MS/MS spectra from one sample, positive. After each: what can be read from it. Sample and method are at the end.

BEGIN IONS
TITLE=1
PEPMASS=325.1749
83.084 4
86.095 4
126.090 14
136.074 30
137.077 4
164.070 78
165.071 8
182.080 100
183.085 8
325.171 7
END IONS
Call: C16H25N2O5+; most likely C16H24N2O5 as [M+H]+. No structure assigned. This scan alone may not settle the call. Retention time: 2.6 min.
Assigned peaks: 136.074 C8H10NO+; 164.070 C9H10NO2+; 182.080 C9H12NO3+; 325.171 C16H25N2O5+ precursor

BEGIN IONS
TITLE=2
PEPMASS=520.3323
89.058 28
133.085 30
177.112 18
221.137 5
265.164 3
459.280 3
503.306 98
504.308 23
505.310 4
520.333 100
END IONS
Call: Formula: undetermined. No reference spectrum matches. Retention time: 2.6 min.

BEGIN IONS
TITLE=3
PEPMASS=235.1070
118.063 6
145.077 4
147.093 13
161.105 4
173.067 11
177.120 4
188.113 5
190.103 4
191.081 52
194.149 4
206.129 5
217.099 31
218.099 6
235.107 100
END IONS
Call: Composition C12H15N2O3+; not identified further. This scan alone may not settle the call. Retention time: 2.6 min.

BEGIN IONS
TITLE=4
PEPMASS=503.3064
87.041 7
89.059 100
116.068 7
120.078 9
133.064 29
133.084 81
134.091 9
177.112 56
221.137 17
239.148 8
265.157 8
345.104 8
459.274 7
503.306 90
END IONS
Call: Likely undecaethylene glycol, OCCOCCOCCOCCOCCOCCOCCOCCOCCOCCOCCO (C22H46O12, [M+H]+). This scan alone may not settle the call. Retention time: 2.6 min.
Assigned peaks: 89.059 C4H9O2+ from *CCOCCO; 133.064 C9H9O+; 133.084 C6H13O3+ from *CCOCCOCCO; 177.112 C8H17O4+ from *CCOCCOCCOCCO; 221.137 C10H21O5+ from *CCOCCOCCOCCOCCO; 239.148 C10H23O6+ from *OCCOCCOCCOCCOCCO; 265.157 C19H21O+; 503.306 C22H47O12+ precursor
Ranked candidates for C22H46O12 [M+H]+: undecaethylene glycol, OCCOCCOCCOCCOCCOCCOCCOCCOCCOCCOCCO 0.78; none of these 0.22

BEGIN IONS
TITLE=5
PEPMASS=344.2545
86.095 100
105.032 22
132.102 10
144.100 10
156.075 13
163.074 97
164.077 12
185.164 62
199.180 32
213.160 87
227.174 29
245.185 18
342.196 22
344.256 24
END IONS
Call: C17H34N3O4+; most likely C17H33N3O4 as [M+H]+. No structure assigned. Retention time: 2.7 min.
Assigned peaks: 105.032 C7H5O+; 144.100 C7H14NO2+; 156.075 C6H10N3O2+; 163.074 C10H11O2+; 185.164 C10H21N2O+; 199.180 C11H23N2O+; 227.174 C12H23N2O2+; 245.185 C12H25N2O3+; 344.256 C17H34N3O4+ precursor

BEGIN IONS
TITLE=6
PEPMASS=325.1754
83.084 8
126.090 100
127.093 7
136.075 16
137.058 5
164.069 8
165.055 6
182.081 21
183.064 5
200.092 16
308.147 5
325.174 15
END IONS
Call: Best ion formula, uncertain: C16H25N2O5+. Retention time: 2.7 min.
Assigned peaks: 126.090 C7H12NO+; 136.075 C8H10NO+; 137.058 C8H9O2+; 164.069 C9H10NO2+; 182.081 C9H12NO3+; 183.064 C9H11O4+; 308.147 C16H22NO5+; 325.174 C16H25N2O5+ precursor

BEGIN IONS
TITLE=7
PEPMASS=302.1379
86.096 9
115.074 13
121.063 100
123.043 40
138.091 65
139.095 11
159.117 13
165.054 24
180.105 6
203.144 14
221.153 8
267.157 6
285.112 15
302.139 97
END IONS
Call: Composition C17H20NO4+; not identified further. This scan alone may not settle the call. Retention time: 2.7 min.
Assigned peaks: 86.096 C5H12N+; 115.074 C6H11O2+; 123.043 C7H7O2+; 138.091 C8H12NO+; 159.117 C12H15+; 165.054 C9H9O3+; 285.112 C17H17O4+

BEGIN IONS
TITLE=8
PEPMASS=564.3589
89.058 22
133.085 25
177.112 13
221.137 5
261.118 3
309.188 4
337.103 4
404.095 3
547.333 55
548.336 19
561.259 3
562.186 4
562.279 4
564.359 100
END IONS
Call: Composition C24H54NO13+; not identified further. This scan alone may not settle the call. Retention time: 2.7 min.

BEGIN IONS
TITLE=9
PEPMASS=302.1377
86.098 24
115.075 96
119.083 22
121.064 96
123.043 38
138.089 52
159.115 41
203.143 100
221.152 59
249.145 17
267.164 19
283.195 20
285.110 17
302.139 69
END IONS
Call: Best ion formula, uncertain: C17H20NO4+. Retention time: 2.7 min.

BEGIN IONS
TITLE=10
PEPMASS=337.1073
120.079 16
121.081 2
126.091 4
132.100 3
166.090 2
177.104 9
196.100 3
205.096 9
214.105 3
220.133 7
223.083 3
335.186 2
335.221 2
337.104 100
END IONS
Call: By mass alone: 126.091 C7H12NO+. Formula: undetermined. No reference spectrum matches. Retention time: 2.7 min.

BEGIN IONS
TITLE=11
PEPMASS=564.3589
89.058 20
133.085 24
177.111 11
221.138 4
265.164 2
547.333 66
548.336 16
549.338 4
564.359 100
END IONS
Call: Composition C24H54NO13+; not identified further. This scan alone may not settle the call. Retention time: 2.7 min.

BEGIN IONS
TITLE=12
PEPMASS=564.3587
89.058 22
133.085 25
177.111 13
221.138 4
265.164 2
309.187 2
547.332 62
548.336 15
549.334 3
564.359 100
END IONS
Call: dodecaethylene glycol, OCCOCCOCCOCCOCCOCCOCCOCCOCCOCCOCCOCCO; C24H50O13, [M+NH4]+. No standard was run. Retention time: 2.7 min.

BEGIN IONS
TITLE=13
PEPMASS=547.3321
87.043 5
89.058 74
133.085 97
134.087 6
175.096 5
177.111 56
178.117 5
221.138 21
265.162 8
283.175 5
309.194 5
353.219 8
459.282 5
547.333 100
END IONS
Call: Likely dodecaethylene glycol, OCCOCCOCCOCCOCCOCCOCCOCCOCCOCCOCCOCCO (C24H50O13, [M+H]+). Class: Organooxygen compounds. Retention time: 2.7 min.
Assigned peaks: 87.043 C4H7O2+; 89.058 C4H9O2+ from *CCOCCO; 133.085 C6H13O3+ from *CCOCCOCCO; 175.096 C8H15O4+; 177.111 C8H17O4+ from *CCOCCOCCOCCO; 221.138 C10H21O5+ from *CCOCCOCCOCCOCCO; 283.175 C12H27O7+ from *OCCOCCOCCOCCOCCOCCO; 547.333 C24H51O13+ precursor
Ranked candidates for C24H50O13 [M+H]+: dodecaethylene glycol, OCCOCCOCCOCCOCCOCCOCCOCCOCCOCCOCCOCCO 0.71; none of these 0.29

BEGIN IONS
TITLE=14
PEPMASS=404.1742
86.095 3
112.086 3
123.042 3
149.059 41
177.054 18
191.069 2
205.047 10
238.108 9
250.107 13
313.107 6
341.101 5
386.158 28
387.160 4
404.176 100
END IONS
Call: By mass alone: 112.086 C5H10N3+, 86.095 C5H12N+. Formula: undetermined. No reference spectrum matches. Retention time: 2.7 min.

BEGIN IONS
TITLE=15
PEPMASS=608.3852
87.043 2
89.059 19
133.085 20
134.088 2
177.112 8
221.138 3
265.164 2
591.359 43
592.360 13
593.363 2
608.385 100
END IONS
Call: Composition C26H58NO14+; not identified further. This scan alone may not settle the call. Retention time: 2.8 min.

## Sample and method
Sample origin: Homo sapiens
MS platform: maXis
Preparation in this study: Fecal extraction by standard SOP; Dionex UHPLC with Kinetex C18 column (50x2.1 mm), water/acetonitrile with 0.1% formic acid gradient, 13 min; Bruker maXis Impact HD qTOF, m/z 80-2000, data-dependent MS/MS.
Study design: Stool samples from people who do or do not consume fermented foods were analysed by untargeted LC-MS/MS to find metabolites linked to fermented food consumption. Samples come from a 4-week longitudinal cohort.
Run details: material: feces
Data set: Danone fermentation study
